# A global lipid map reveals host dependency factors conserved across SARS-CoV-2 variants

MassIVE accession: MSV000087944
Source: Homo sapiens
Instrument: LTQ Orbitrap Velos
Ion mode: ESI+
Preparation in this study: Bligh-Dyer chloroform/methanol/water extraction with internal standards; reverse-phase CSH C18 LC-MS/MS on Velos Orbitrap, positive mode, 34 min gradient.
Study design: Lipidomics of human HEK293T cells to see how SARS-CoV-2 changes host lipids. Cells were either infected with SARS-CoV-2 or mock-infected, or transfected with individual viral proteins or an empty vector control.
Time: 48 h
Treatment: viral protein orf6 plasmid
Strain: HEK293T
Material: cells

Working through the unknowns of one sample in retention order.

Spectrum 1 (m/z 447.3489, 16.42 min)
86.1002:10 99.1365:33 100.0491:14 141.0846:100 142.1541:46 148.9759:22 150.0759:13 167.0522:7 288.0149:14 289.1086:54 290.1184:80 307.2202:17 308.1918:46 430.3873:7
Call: Composition C28H47O4+; not identified further. This scan alone may not settle the call. Much of the strong signal is not assigned to this ion.

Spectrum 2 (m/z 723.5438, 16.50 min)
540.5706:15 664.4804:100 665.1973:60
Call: Best ion formula, uncertain: C39H77N2NaO6P+.

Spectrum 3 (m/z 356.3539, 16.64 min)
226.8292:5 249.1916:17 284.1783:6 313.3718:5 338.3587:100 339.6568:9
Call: Composition C22H46NO2+; not identified further. Much of the strong signal is not assigned to this ion.

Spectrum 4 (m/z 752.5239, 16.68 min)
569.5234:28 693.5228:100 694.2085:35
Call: Likely formula C40H76NO8P ([M+Na]+, ion C40H76NNaO8P+). Class: Glycerophospholipids. This scan alone may not settle the call.

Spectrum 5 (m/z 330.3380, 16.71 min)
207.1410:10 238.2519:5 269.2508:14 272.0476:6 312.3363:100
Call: Best ion formula, uncertain: C20H44NO2+. Much of the strong signal is not assigned to this ion.

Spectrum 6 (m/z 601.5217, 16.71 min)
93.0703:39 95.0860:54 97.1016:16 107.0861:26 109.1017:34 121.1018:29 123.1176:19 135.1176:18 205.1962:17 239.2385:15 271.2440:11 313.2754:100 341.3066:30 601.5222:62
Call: Best ion formula, uncertain: C39H69O4+.

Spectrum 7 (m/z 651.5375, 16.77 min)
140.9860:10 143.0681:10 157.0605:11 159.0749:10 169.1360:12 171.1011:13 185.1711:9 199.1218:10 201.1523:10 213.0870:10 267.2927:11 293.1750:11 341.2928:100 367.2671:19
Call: Best ion formula, uncertain: C43H71O4+. This scan alone may not settle the call. Much of the strong signal is not assigned to this ion.

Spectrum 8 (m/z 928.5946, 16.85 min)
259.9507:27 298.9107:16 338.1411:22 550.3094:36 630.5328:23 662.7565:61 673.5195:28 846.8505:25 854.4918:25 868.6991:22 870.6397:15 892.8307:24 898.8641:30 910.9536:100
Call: Fragments: 673.5195 C38H74O7P+, 630.5328 C36H72NO7+. Best ion formula, uncertain: C49H87NO13P+.

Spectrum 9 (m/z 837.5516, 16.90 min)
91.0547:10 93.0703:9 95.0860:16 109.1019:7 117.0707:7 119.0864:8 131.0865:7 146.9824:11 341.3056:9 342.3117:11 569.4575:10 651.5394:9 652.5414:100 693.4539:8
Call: Composition C46H79NO10P+; not identified further. The selected precursor is its M+1 isotope peak.

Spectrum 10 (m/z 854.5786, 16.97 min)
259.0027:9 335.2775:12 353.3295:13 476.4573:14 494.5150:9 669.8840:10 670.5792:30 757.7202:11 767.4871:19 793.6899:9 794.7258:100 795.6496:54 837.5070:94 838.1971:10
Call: Best ion formula, uncertain: C43H85NO13P+. This scan alone may not settle the call. Much of the strong signal is not assigned to this ion.

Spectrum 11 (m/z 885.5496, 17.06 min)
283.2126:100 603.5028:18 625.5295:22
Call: Best ion formula, uncertain: C45H83NaO13P+. This scan alone may not settle the call. Much of the strong signal is not assigned to this ion.

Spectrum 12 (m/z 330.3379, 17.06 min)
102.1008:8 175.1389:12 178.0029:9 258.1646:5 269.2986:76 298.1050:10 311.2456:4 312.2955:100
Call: Best ion formula, uncertain: C20H44NO2+. Much of the strong signal is not assigned to this ion.

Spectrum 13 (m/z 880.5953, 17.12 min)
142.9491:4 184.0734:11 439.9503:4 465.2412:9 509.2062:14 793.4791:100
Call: Best ion formula, uncertain: C45H87NO13P+. This scan alone may not settle the call.

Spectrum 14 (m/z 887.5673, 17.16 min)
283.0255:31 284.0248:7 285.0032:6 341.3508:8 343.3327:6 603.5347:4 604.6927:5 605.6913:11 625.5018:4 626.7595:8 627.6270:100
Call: Best ion formula, uncertain: C47H84O13P+. This scan alone may not settle the call. Much of the strong signal is not assigned to this ion.

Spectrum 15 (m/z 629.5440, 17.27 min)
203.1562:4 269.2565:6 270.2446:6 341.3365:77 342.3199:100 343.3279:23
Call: Best ion formula, uncertain: C41H71O4+. The selected precursor is its M+2 isotope peak.

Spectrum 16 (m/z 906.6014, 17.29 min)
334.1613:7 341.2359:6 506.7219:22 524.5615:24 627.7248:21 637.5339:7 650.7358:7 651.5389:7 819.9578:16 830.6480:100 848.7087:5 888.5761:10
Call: Best ion formula, uncertain: C47H87NO13P+. The selected precursor is its M+2 isotope peak.

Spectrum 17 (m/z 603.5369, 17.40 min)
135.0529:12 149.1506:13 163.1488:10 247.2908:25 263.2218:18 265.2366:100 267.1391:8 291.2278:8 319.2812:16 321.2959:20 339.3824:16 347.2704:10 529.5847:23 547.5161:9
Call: Best ion formula, uncertain: C39H71O4+. This scan alone may not settle the call. Much of the strong signal is not assigned to this ion.

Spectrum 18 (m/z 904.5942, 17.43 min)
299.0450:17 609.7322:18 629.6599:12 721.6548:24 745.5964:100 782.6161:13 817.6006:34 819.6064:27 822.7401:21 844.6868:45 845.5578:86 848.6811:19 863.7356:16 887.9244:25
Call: Best ion formula, uncertain: C47H87NO13P+.

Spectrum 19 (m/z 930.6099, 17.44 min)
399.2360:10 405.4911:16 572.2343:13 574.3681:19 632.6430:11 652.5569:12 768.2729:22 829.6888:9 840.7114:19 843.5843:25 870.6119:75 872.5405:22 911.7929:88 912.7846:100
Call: Best ion formula, uncertain: C49H89NO13P+.

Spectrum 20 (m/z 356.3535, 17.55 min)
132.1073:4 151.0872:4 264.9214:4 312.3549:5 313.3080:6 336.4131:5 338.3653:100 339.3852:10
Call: Best ion formula, uncertain: C22H46NO2+. This scan alone may not settle the call. Much of the strong signal is not assigned to this ion.

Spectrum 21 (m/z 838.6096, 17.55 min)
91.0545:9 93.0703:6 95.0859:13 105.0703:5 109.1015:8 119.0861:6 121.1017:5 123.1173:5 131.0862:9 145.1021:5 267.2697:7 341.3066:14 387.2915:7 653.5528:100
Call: Fragments with one fitting formula: 131.0862 C10H11+, 95.0859 C7H11+, 91.0545 C7H7+. Formula: undetermined. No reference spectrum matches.

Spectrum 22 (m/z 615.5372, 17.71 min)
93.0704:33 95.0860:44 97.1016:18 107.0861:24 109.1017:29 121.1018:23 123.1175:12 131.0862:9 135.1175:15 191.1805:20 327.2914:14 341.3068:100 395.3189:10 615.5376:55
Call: Fragment formulas: 341.3068 C21H41O3+, 109.1017 C8H13+, 95.0860 C7H11+, 93.0704 C7H9+. Best ion formula, uncertain: C40H71O4+.

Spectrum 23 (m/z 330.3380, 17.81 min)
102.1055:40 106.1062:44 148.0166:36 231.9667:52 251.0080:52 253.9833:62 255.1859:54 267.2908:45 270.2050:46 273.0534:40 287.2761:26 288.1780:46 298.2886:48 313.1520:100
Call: Best ion formula, uncertain: C20H44NO2+. Much of the strong signal is not assigned to this ion.

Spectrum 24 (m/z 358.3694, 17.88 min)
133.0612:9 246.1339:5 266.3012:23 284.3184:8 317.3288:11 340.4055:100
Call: Best ion formula, uncertain: C22H48NO2+.

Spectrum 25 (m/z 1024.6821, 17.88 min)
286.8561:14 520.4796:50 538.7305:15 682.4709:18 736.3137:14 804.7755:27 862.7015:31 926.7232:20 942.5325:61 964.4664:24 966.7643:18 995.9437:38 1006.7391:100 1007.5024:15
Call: Best ion formula, uncertain: C52H98NO18+. This scan alone may not settle the call. Much of the strong signal is not assigned to this ion.

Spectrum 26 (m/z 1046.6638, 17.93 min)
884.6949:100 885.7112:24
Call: Best ion formula, uncertain: C52H97NNaO18+. This ion alone may not settle the call.

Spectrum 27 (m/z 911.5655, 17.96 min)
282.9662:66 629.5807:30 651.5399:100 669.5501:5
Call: Likely formula C47H85O13P ([M+Na]+, ion C47H85NaO13P+). This scan alone may not settle the call.

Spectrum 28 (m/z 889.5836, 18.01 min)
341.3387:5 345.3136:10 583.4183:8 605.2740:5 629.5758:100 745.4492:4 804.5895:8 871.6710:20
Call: A weak lead: PI 38:3, C47H85O13P, [M+H]+. This scan alone may not settle the call.

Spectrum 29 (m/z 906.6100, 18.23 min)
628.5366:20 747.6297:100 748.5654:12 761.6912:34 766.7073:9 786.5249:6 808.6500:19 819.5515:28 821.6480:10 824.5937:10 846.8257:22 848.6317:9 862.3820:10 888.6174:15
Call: Best ion formula, uncertain: C47H89NO13P+. This scan alone may not settle the call.
